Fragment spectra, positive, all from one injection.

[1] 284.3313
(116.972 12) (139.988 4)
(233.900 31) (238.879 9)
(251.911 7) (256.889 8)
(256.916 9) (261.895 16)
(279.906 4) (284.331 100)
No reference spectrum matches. No formula scored well. Retention 610 s.

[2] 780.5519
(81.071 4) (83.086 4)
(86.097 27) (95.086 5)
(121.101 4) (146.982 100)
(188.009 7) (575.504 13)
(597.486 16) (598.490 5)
C42H80NNaO8P+; most likely C42H80NO8P as [M+Na]+. No structure assigned. Likely class: Glycerophospholipids. Retention 610 s.
Annotated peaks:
- 188.009 C4H8NNaO4P+
- 146.982 C2H5NaO4P+
- 95.086 C7H11+
- 86.097 C5H12N+
- 81.071 C6H9+

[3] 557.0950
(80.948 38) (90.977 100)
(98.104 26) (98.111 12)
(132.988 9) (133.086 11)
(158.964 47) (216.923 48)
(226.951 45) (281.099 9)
Likely inorganic or metal-containing ion. Retention 612 s.

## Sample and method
MS platform: Q Exactive Plus
Study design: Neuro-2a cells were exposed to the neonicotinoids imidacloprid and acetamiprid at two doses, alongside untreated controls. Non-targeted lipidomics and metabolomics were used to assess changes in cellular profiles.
Sample: run type: pooled QC
Project: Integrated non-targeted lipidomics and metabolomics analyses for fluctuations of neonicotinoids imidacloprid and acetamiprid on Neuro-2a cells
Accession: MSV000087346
